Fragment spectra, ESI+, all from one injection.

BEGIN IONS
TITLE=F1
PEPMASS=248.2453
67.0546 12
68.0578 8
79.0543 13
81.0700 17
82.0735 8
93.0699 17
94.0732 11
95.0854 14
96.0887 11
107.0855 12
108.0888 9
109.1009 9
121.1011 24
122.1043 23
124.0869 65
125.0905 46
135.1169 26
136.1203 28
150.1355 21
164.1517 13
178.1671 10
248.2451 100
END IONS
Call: Not annotated. tR 471 s.

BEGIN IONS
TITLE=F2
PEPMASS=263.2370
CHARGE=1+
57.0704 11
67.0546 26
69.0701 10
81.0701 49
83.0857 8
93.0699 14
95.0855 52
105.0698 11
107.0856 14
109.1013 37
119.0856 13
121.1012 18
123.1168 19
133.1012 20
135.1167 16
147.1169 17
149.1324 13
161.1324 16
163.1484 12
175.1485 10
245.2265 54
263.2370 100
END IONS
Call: The ion is C18H31O+. Confidence 1.00. tR 477 s.
Fragment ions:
  57.0704 C4H9+
  67.0546 C5H7+ (loss of C13H24O)
  69.0701 C5H9+ (loss of C13H22O)
  81.0701 C6H9+ (loss of C12H22O)
  83.0857 C6H11+ (loss of C12H20O)
  93.0699 C7H9+ (loss of C11H22O)
  95.0855 C7H11+ (loss of C11H20O)
  105.0698 C8H9+ (loss of C10H22O)
  107.0856 C8H11+ (loss of C10H20O)
  109.1013 C8H13+ (loss of C10H18O)
  119.0856 C9H11+ (loss of C9H20O)
  121.1012 C9H13+ (loss of C9H18O)
  123.1168 C9H15+ (loss of C9H16O)
  133.1012 C10H13+ (loss of C8H18O)
  135.1167 C10H15+ (loss of C8H16O)
  147.1169 C11H15+ (loss of C7H16O)
  149.1324 C11H17+ (loss of C7H14O)
  161.1324 C12H17+ (loss of C6H14O)
  163.1484 C12H19+ (loss of C6H12O)
  175.1485 C13H19+ (loss of C5H12O)
  245.2265 C18H29+ (loss of H2O)
  263.2370 C18H31O+ (precursor)

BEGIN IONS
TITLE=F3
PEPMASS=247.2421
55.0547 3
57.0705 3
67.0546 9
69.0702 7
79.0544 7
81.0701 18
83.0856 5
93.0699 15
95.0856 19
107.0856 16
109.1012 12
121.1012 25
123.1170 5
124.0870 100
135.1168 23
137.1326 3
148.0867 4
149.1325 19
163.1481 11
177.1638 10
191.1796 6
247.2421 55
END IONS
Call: The ion is C18H31+. Confidence 1.00. tR 504 s.
Possible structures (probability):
  octadeca-7,9,12-trien-6-ol, CCCCCC=CCC=CC=CC(O)CCCCC as [M+H-H2O]+ 0.16
  octadeca-9,12,15-trien-8-ol, CCC=CCC=CCC=CC(O)CCCCCCC as [M+H-H2O]+ 0.08
  octadeca-3,6,9,12-tetraene, CCC=CCC=CCC=CCC=CCCCCC as [M+H]+ 0.06
  something else 0.70
Fragment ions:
  67.0546 C5H7+ (loss of C13H24)
  69.0702 C5H9+ (loss of C13H22)
  79.0544 C6H7+ (loss of C12H24)
  81.0701 C6H9+ (loss of C12H22)
  83.0856 C6H11+ (loss of C12H20)
  93.0699 C7H9+ (loss of C11H22)
  95.0856 C7H11+ (loss of C11H20)
  107.0856 C8H11+ (loss of C10H20)
  109.1012 C8H13+ (loss of C10H18)
  121.1012 C9H13+ (loss of C9H18)
  123.1170 C9H15+ (loss of C9H16)
  135.1168 C10H15+ (loss of C8H16)
  149.1325 C11H17+ (loss of C7H14)
  163.1481 C12H19+ (loss of C6H12)
  177.1638 C13H21+ (loss of C5H10)
  191.1796 C14H23+ (loss of C4H8)
  247.2421 C18H31+ (precursor)

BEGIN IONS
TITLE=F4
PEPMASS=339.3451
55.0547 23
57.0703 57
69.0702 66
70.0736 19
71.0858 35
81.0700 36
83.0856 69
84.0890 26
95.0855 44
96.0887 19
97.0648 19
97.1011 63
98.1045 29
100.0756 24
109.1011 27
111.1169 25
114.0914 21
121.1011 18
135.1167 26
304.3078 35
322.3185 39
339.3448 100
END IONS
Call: A weak lead: FA 22:1 amide, C22H43NO, [M+H]+. What was isolated is the M+1 isotope of that ion. Confidence 0.91. tR 547 s.

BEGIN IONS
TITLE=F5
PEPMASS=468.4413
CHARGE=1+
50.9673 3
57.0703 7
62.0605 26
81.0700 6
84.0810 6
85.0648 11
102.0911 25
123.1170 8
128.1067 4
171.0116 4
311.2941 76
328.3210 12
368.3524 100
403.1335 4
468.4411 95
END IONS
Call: Likely CCCCCCCCCCCCCCCCCC(=O)OCCN1C(C)(C)CC(O)CC1(C)C or a close isomer (C29H57NO3, [M+H]+). Confidence 0.72. tR 486 s.
Possible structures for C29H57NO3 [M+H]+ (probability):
  CCCCCCCCCCCCCCCCCC(=O)OCCN1C(C)(C)CC(O)CC1(C)C 0.72
  something else 0.28
Fragment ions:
  57.0703 C4H9+
  62.0605 C2H8NO+
  81.0700 C6H9+
  84.0810 C5H10N+
  85.0648 C5H9O+
  102.0911 C5H12NO+
  123.1170 C9H15+
  128.1067 C7H14NO+
  311.2941 C20H39O2+ (loss of C9H19NO)
  328.3210 C20H42NO2+ (loss of C9H16O)
  368.3524 C23H46NO2+ (loss of C6H12O)
  468.4411 C29H58NO3+ (precursor)

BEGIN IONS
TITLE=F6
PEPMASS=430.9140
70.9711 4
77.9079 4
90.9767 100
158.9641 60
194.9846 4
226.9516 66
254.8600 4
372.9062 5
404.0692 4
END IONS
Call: Probably not a sample metabolite as such: salt cluster ion, C6H6O12Na7+. Confidence 0.84. tR 540 s.

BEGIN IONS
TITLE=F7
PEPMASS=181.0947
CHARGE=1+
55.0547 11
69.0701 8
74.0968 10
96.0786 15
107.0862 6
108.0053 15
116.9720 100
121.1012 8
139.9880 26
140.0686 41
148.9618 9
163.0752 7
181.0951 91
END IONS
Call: Ion formula probably C7H14N2NaO2+. tR 509 s.

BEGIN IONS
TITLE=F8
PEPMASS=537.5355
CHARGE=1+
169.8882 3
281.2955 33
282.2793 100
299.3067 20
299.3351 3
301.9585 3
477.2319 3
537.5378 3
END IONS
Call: Likely N-[2-(hexadecanoylamino)ethyl]hexadecanamide, CCCCCCCCCCCCCCCC(=O)NCCNC(=O)CCCCCCCCCCCCCCC or a close isomer (C34H68N2O2, [M+H]+). Confidence 0.72. tR 525 s.
Possible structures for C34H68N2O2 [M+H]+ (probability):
  N-[2-(hexadecanoylamino)ethyl]hexadecanamide, CCCCCCCCCCCCCCCC(=O)NCCNC(=O)CCCCCCCCCCCCCCC 0.72
  2-hexyl-N-[2-(2-hexyldecanoylamino)ethyl]decanamide, CCCCCCCCC(CCCCCC)C(=O)NCCNC(=O)C(CCCCCC)CCCCCCCC 0.04
  something else 0.24
Fragment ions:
  281.2955 C18H37N2+
  282.2793 C18H36NO+
  537.5378 C34H69N2O2+ (precursor)

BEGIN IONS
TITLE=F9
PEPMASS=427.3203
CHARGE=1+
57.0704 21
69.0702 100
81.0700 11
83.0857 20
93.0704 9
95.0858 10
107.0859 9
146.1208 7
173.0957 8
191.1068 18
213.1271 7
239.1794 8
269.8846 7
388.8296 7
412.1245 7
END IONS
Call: Likely formula C28H42O3 ([M+H]+, ion C28H43O3+). Confidence 0.80. tR 498 s.
Possible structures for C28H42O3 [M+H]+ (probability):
  5,8-Epidioxyergosta-6,9(11),22-trien-3-ol, CC(C)C(C)C=CC(C)C1CCC2C34C=CC5(CC(O)CCC5(C)C3=CCC12C)OO4 0.15
  ergosta-5,8,22-trien-3beta,11alpha-dihydroxyl-7-one, CC(C)C(C)C=CC(C)C1CCC2C3=C(C(O)CC21C)C1(C)CCC(O)CC1=CC3=O 0.12
  CC(C)C(C)C=CC(C)C1CCC2C3=C(CCC21C)C1(C)CCC(O)CC12OC2C3=O 0.08
  CC(C)C(C)C=CC(C)C1CCC2C3=CC(=O)C4(O)CC(O)CCC4(C)C3=CCC21C (in silico) 0.05
  CC(C)C(C)C=CC(C)C1CCC2C3=CC(=O)C45CC(O)CCC4(C)C3(CCC21C)O5 0.04
  something else 0.56
Fragment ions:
  57.0704 C4H9+
  69.0702 C5H9+
  81.0700 C6H9+
  83.0857 C6H11+
  93.0704 C7H9+
  95.0858 C7H11+
  107.0859 C8H11+
  173.0957 C12H13O+
  191.1068 C12H15O2+
  213.1271 C15H17O+
  239.1794 C18H23+ (loss of C10H20O3)

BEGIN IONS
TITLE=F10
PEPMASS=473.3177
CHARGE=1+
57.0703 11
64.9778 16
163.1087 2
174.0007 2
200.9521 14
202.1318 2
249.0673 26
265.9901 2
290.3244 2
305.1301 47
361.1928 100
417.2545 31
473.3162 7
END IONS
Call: Likely formula C29H45O3P ([M+H]+, ion C29H46O3P+). Confidence 0.90. tR 547 s.
Possible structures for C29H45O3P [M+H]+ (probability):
  CC(C)(C)c1ccc(OP(C)(=O)Oc2ccc(C(C)(C)C)cc2C(C)(C)C)c(C(C)(C)C)c1 0.25
  bis(2,4-ditert-butylphenyl) methyl phosphite, COP(Oc1ccc(C(C)(C)C)cc1C(C)(C)C)Oc1ccc(C(C)(C)C)cc1C(C)(C)C 0.14
  Cc1cc(C(C)(C)C)c(OP(O)Oc2ccc(C(C)(C)C)cc2C(C)(C)C)c(C(C)(C)C)c1 0.11
  something else 0.50
Fragment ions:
  57.0703 C4H9+
  249.0673 C13H14O3P+
  305.1301 C17H22O3P+ (loss of C12H24)
  361.1928 C21H30O3P+ (loss of C8H16)
  417.2545 C25H38O3P+ (loss of C4H8)
  473.3162 C29H46O3P+ (precursor)

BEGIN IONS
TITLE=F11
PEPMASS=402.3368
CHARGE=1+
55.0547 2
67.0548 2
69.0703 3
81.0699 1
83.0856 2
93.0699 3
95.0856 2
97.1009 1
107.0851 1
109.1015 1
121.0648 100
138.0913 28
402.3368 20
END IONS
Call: Likely formula C26H43NO2 ([M+H]+, ion C26H44NO2+). Confidence 0.94. tR 485 s.
Fragment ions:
  121.0648 C8H9O+
  138.0913 C8H12NO+
  402.3368 C26H44NO2+ (precursor)

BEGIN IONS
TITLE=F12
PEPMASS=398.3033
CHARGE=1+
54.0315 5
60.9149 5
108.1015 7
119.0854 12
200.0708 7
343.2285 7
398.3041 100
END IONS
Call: The ion is C24H41NNaO2+. This ion alone may not settle the call. tR 479 s.

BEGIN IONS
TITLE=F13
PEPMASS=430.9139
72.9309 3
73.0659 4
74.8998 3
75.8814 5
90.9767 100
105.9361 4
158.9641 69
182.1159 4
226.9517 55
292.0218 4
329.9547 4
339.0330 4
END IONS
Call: Probably not a sample metabolite as such: salt cluster ion, C6H6O12Na7+. Confidence 0.84. tR 516 s.

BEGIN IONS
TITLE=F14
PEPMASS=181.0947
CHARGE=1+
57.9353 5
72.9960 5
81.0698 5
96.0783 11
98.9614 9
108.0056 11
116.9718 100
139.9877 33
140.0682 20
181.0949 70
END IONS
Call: Ion formula probably C7H14N2NaO2+. Some main peaks are unassigned, so the spectrum may be mixed. tR 486 s.

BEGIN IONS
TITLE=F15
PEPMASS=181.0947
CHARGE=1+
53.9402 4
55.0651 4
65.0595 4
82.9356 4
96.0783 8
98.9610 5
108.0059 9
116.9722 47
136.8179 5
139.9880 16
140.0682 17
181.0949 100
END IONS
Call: Ion formula probably C7H14N2NaO2+. tR 531 s.

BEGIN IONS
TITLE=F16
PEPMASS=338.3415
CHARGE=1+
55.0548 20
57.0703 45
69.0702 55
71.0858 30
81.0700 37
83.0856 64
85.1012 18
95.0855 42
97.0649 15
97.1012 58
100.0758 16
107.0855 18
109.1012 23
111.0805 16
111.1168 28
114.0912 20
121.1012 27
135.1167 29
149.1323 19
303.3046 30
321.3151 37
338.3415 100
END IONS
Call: Likely formula C22H43NO ([M+H]+, ion C22H44NO+). Class: Fatty Acyls. Confidence 0.95. tR 552 s.
Fragment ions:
  55.0548 C4H7+
  57.0703 C4H9+
  69.0702 C5H9+
  71.0858 C5H11+
  81.0700 C6H9+
  83.0856 C6H11+
  85.1012 C6H13+
  95.0855 C7H11+
  97.0649 C6H9O+
  97.1012 C7H13+
  100.0758 C5H10NO+
  107.0855 C8H11+
  109.1012 C8H13+
  111.0805 C7H11O+
  111.1168 C8H15+
  114.0912 C6H12NO+
  121.1012 C9H13+
  135.1167 C10H15+
  149.1323 C11H17+ (loss of C11H27NO)
  303.3046 C22H39+ (loss of H2O + NH3)
  321.3151 C22H41O+ (loss of NH3)
  338.3415 C22H44NO+ (precursor)

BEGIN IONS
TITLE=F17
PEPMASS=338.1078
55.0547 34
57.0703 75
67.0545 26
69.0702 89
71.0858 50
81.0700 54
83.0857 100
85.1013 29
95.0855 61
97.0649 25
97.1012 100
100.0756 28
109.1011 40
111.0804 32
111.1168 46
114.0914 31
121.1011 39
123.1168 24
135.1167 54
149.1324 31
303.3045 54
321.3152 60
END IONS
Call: Ranked ion formulas (unconfirmed): C12H20NO10+ 0.83. Assuming C12H20NO10+: fragments: 135.1167 C10H15+, 123.1168 C9H15+, 121.1011 C9H13+, 114.0914 C6H12NO+, 111.1168 C8H15+, 111.0804 C7H11O+, 109.1011 C8H13+, 100.0756 C5H10NO+, 97.1012 C7H13+, 97.0649 C6H9O+, 95.0855 C7H11+, 85.1013 C6H13+, 83.0857 C6H11+, 81.0700 C6H9+, 71.0858 C5H11+, 69.0702 C5H9+, 67.0545 C5H7+, 57.0703 C4H9+, 55.0547 C4H7+. tR 551 s.

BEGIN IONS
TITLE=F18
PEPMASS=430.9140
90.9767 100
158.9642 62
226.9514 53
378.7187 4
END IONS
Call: Probably not a sample metabolite as such: salt cluster ion, C6H6O12Na7+. Confidence 0.84. tR 494 s.

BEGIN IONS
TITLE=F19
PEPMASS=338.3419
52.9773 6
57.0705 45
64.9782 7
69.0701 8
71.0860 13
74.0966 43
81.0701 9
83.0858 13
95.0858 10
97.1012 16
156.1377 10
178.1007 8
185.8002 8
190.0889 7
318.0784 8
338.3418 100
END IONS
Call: Likely formula C22H43NO ([M+H]+, ion C22H44NO+). Confidence 0.79. tR 529 s.
Fragment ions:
  57.0705 C4H9+
  69.0701 C5H9+
  71.0860 C5H11+
  74.0966 C4H12N+
  81.0701 C6H9+
  83.0858 C6H11+
  95.0858 C7H11+
  97.1012 C7H13+
  156.1377 C9H18NO+ (loss of C13H26)
  338.3418 C22H44NO+ (precursor)

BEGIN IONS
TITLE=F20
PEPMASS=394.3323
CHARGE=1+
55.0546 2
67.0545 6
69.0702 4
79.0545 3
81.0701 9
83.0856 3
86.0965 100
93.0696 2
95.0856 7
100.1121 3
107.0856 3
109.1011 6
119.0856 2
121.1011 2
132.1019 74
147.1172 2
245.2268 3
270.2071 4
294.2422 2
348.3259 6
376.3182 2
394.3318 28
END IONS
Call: Likely the lipid FA 18:2 amide of leucine (C24H43NO3, [M+H]+). Confidence 0.83. tR 473 s.
Fragment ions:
  67.0545 C5H7+
  69.0702 C5H9+
  81.0701 C6H9+
  86.0965 C5H12N+
  95.0856 C7H11+
  109.1011 C8H13+
  132.1019 C6H14NO2+
  270.2071 C15H28NO3+ (loss of C9H16)
  348.3259 C23H42NO+ (loss of CH2O2)
  394.3318 C24H44NO3+ (precursor)

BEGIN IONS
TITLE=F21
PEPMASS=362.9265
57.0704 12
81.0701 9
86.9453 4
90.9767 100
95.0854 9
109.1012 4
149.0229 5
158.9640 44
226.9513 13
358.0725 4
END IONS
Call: Probably not a sample metabolite as such: salt cluster ion, C5H5O10Na6+. Confidence 0.94. tR 517 s.

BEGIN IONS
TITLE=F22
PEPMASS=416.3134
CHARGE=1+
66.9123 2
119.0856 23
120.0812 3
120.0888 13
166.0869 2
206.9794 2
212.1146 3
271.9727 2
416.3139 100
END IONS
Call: Ion formula probably C24H43NNaO3+. This ion alone may not settle the call. Confidence 0.60. tR 474 s.
Fragment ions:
  119.0856 C9H11+
  120.0812 C8H10N+
  166.0869 C9H12NO2+
  416.3139 C24H43NNaO3+ (precursor)

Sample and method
Source given for the study: environmental samples
MS platform: Q Exactive
This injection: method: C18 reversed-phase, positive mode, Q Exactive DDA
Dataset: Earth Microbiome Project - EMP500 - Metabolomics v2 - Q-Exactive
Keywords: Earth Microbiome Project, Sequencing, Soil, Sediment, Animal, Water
